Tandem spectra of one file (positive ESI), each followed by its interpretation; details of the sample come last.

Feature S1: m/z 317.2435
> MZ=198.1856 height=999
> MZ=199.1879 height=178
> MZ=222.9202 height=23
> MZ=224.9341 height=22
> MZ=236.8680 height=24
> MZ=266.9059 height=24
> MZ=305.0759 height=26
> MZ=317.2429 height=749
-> Tentative composition C16H33N2O4+. This scan alone may not settle the call. (p = 0.81). Elutes at 235 s.
Annotated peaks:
- 198.1856: C12H24NO+
- 317.2429: precursor

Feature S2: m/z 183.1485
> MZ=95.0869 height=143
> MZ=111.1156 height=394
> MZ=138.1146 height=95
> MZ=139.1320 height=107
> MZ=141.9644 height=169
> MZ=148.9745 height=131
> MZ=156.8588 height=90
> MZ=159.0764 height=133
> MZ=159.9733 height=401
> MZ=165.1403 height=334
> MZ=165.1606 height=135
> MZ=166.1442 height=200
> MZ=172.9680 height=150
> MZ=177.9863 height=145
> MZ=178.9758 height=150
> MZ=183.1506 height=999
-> Tentative composition C10H19N2O+. This scan alone may not settle the call. Elutes at 256 s.

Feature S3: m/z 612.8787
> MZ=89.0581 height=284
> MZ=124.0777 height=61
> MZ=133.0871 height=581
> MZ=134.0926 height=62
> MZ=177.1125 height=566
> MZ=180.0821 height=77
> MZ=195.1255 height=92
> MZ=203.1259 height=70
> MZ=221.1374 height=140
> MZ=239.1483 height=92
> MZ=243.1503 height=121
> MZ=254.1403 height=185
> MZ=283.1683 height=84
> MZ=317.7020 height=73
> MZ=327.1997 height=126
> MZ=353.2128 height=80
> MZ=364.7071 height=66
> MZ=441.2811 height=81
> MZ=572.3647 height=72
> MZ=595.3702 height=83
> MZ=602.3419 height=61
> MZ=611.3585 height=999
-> Fragments with one fitting formula: 124.0777 C7H10NO+, 89.0581 C4H9O2+. Possible markers: 89.0581 (polyethylene glycol unit). Elutes at 219 s.

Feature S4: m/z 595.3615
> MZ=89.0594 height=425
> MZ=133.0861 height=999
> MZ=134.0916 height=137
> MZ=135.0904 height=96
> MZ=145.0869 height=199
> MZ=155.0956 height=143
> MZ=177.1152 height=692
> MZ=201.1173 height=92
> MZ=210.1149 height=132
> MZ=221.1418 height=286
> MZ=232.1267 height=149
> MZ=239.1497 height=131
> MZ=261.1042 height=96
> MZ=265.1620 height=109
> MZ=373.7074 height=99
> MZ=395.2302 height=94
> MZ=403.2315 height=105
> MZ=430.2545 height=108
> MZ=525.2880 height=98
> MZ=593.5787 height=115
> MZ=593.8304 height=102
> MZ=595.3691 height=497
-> Fragments with one fitting formula: 89.0594 C4H9O2+. Possible markers: 89.0594 (polyethylene glycol unit). Elutes at 243 s.

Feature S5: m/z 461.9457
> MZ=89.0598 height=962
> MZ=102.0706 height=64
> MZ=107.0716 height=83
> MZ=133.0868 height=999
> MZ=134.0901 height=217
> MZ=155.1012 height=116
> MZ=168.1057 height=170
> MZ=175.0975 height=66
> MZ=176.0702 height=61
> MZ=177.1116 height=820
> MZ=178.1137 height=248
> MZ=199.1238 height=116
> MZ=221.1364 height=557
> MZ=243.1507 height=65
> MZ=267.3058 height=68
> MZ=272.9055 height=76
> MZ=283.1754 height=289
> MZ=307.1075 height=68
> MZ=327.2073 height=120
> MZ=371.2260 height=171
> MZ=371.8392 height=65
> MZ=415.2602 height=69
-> Fragments with one fitting formula: 89.0598 C4H9O2+. Possible markers: 89.0598 (polyethylene glycol unit). Elutes at 225 s.

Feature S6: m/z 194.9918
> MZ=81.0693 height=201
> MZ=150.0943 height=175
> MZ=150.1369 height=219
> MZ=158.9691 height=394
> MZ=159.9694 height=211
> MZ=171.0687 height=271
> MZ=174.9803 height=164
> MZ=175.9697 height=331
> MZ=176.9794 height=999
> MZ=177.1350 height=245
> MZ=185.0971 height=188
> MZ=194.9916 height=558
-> Composition C6H4NaO6+; not identified further. This scan alone may not settle the call. Elutes at 250 s.

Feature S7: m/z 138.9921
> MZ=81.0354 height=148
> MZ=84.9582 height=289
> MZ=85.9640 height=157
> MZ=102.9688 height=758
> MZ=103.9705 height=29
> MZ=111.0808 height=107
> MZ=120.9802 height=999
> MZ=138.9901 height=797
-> Probably not a sample metabolite as such: calcium adduct ion, CaCH7O5+. (p = 0.79). Elutes at 246 s.

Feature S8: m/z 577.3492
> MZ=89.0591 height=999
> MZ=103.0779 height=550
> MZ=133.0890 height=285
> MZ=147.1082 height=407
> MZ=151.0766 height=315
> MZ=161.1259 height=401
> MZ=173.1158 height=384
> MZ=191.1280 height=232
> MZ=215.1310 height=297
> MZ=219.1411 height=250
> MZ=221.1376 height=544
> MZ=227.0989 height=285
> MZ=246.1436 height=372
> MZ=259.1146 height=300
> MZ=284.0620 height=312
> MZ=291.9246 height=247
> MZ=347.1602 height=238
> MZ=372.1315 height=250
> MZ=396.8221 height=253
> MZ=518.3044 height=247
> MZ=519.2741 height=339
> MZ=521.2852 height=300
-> Precursor loses C4H8 to 521.2852. Fragments with one fitting formula: 89.0591 C4H9O2+. Possible markers: 89.0591 (polyethylene glycol unit). Elutes at 254 s.

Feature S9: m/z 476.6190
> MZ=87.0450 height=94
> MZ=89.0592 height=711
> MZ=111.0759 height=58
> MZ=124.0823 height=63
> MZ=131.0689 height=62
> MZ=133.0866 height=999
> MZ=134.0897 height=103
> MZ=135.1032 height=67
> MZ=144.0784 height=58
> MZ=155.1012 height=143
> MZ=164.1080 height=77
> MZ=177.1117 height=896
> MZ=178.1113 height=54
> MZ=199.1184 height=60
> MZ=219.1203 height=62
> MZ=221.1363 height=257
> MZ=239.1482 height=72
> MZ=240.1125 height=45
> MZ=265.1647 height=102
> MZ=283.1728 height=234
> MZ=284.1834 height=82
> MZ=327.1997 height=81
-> Fragments with one fitting formula: 89.0592 C4H9O2+, 87.0450 C4H7O2+. Possible markers: 89.0592 (polyethylene glycol unit). Elutes at 226 s.

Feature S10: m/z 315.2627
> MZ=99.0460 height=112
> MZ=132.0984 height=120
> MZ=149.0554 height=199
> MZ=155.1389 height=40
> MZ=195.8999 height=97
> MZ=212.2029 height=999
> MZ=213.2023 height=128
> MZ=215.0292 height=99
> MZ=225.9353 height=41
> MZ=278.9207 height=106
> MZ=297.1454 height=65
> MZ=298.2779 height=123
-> Composition C17H35N2O3+; not identified further. This scan alone may not settle the call. (p = 0.97). Elutes at 241 s.
Annotated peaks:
- 99.0460: C5H7O2+
- 212.2029: C13H26NO+
Possible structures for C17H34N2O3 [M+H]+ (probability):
- 48% 2-[3-(decanoylamino)propyl-dimethylazaniumyl]acetate, CCCCCCCCCC(=O)NCCC[N+](C)(C)CC(=O)[O-]
- 52% none of these

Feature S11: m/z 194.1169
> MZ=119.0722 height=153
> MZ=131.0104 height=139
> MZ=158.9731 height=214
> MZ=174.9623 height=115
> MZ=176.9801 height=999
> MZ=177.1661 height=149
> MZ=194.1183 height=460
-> Tentative composition C11H16NO2+. This scan alone may not settle the call. Some main peaks are unassigned, so the spectrum may be mixed. Elutes at 238 s.

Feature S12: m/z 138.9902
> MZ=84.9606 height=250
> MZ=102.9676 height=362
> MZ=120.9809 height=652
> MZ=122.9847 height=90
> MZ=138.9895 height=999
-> Probably not a sample metabolite as such: calcium adduct ion, CaCH7O5+. This scan alone may not settle the call. (p = 0.83). Elutes at 247 s.

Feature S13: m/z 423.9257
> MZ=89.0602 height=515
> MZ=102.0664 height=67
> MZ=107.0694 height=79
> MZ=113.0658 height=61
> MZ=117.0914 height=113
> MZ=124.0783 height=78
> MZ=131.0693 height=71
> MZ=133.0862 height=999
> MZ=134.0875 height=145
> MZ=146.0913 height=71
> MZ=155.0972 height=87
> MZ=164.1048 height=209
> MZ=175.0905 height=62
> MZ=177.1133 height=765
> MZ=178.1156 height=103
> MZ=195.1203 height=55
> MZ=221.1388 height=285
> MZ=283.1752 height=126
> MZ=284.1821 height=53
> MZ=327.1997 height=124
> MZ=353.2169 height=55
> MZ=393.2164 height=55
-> Fragments with one fitting formula: 107.0694 C4H11O3+, 89.0602 C4H9O2+. Possible markers: 89.0602 (polyethylene glycol unit). Elutes at 220 s.

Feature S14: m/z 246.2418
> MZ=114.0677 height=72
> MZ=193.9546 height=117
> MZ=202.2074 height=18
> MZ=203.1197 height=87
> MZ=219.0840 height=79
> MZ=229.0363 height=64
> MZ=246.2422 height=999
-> Tentative composition C14H32NO2+. This scan alone may not settle the call. Elutes at 242 s.

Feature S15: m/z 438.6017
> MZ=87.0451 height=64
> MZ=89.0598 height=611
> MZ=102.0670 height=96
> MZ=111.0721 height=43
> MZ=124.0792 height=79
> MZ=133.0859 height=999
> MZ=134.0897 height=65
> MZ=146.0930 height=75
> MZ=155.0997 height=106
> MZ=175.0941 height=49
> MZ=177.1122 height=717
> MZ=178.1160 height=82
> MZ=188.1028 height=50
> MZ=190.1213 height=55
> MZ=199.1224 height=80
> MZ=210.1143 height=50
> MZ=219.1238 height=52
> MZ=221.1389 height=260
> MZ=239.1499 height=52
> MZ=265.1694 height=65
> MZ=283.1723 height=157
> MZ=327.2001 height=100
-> Fragments with one fitting formula: 89.0598 C4H9O2+, 87.0451 C4H7O2+. Possible markers: 89.0598 (polyethylene glycol unit). Elutes at 222 s.

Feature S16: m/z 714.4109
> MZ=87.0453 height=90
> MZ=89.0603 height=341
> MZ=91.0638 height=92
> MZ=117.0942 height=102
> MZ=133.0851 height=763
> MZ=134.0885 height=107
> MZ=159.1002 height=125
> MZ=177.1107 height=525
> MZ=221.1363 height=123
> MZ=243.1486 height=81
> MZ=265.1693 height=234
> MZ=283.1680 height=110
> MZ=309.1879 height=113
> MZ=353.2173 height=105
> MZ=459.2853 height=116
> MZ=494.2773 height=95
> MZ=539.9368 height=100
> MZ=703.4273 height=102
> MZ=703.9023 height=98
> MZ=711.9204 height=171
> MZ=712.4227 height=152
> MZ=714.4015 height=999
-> Fragments with one fitting formula: 89.0603 C4H9O2+, 87.0453 C4H7O2+. Possible markers: 89.0603 (polyethylene glycol unit). Elutes at 226 s.

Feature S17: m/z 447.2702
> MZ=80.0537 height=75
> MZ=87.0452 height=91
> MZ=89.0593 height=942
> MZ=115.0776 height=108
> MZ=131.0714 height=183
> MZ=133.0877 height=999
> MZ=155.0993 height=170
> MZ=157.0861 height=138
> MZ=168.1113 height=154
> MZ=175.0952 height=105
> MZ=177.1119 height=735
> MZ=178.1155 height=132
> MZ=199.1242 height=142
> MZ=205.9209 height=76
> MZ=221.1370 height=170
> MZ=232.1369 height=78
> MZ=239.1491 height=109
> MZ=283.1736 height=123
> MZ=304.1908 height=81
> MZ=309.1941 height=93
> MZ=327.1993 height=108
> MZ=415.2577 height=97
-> Fragments with one fitting formula: 89.0593 C4H9O2+, 87.0452 C4H7O2+. Possible markers: 89.0593 (polyethylene glycol unit). Elutes at 223 s.

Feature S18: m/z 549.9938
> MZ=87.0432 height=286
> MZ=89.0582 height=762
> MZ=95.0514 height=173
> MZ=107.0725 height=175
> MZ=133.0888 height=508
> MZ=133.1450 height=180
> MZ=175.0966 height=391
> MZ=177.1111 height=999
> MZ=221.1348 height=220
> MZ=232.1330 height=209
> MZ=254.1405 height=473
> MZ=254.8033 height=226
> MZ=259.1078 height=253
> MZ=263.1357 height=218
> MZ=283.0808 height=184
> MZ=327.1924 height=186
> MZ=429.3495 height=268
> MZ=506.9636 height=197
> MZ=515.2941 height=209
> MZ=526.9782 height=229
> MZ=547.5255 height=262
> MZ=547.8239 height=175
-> Fragments with one fitting formula: 133.1450 C5H17N4+, 89.0582 C4H9O2+, 87.0432 C4H7O2+. Possible markers: 89.0582 (polyethylene glycol unit). Elutes at 233 s.

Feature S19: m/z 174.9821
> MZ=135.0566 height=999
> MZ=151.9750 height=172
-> Reads as inorganic or metal-containing ion. This scan alone may not settle the call. (p = 0.78). Elutes at 244 s.

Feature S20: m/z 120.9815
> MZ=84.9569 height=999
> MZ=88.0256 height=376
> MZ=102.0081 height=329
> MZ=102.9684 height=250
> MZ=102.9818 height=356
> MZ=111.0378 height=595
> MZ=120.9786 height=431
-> Reads as inorganic or metal-containing ion. This scan alone may not settle the call. (p = 0.67). Elutes at 237 s.

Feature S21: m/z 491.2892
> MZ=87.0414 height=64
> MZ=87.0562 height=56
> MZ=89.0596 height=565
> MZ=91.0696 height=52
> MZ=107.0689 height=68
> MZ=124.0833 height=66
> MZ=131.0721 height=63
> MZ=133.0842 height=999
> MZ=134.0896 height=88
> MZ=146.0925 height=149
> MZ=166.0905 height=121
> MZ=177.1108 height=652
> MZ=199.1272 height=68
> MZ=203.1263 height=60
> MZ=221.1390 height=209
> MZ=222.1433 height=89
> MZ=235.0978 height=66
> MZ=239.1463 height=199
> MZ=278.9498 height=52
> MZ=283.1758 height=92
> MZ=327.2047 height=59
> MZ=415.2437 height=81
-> Fragments with one fitting formula: 107.0689 C4H11O3+, 89.0596 C4H9O2+, 87.0562 C3H7N2O+. Possible markers: 89.0596 (polyethylene glycol unit). Elutes at 227 s.

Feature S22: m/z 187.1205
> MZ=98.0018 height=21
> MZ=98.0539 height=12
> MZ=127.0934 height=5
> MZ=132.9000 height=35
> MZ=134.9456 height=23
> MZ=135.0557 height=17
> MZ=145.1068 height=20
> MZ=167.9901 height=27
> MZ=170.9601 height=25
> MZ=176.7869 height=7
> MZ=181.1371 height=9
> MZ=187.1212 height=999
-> Composition C10H16N2Na+; not identified further. This ion alone may not settle the call. Elutes at 256 s.

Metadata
Sample origin: Homo sapiens
MS platform: maXis
Study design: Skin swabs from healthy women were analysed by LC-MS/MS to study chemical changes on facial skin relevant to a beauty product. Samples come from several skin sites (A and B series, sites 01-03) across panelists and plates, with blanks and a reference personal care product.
Sample: extract: ethanol-water 1:1; clinical group: healthy; material: facial skin swab; method: C18 reverse phase, ESI positive, maXis
Dataset: Shiseido skin samples
